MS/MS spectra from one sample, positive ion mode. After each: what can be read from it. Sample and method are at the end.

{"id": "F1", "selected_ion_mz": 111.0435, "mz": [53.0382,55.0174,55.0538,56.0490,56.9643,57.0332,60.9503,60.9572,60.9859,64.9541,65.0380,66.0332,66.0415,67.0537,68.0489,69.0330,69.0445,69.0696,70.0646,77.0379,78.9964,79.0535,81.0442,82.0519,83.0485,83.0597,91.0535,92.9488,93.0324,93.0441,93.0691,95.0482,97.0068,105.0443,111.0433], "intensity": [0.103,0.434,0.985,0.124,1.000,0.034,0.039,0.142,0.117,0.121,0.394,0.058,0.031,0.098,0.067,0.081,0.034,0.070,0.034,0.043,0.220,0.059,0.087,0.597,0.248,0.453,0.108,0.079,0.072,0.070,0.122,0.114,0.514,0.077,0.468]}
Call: Ion C6H7O2+, likely [M+H]+ of C6H6O2; structure open. Retention 4.2 min.

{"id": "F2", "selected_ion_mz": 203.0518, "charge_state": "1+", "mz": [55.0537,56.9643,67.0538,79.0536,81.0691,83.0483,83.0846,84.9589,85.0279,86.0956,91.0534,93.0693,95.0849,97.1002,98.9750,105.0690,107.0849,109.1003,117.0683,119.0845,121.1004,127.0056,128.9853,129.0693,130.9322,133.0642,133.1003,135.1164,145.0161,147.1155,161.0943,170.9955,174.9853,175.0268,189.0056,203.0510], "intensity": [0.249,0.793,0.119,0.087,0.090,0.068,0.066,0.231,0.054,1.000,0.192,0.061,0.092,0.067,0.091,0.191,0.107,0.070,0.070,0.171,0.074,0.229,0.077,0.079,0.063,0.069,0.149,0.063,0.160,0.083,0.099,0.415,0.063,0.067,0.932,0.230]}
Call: By mass alone: 129.0693 C10H9+, 105.0690 C8H9+, 91.0534 C7H7+, 79.0536 C6H7+. Formula: undetermined. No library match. Retention 4.2 min.

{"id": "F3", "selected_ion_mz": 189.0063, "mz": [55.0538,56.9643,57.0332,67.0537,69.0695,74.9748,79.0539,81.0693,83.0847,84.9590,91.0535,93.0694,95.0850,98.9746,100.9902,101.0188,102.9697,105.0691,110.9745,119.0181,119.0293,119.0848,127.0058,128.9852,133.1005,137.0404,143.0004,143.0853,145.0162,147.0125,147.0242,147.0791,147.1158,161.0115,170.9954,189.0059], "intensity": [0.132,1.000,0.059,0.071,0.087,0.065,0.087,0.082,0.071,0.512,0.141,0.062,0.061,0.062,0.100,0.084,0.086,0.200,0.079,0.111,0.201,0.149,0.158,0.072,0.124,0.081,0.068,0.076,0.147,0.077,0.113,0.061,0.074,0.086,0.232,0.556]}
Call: Losses from the precursor: H2O to 170.9954, CO2 to 145.0162, C5H8O4 to 56.9643. By mass alone: 57.0332 C3H5O+. Formula: undetermined. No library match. Retention 4.2 min.

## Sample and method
Organism or sample type: Homo sapiens
Instrument: Orbitrap Fusion Lumos
Preparation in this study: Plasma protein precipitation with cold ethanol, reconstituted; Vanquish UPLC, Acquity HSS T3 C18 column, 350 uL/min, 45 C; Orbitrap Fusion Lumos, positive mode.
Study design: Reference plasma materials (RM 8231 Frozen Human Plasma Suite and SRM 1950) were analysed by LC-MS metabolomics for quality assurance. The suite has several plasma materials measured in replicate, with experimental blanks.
Method: C18 HSS T3, positive mode
Group: suite 2 material B
Material: plasma (NIST RM 8231 suite)
Extract: cold ethanol protein precipitation
Data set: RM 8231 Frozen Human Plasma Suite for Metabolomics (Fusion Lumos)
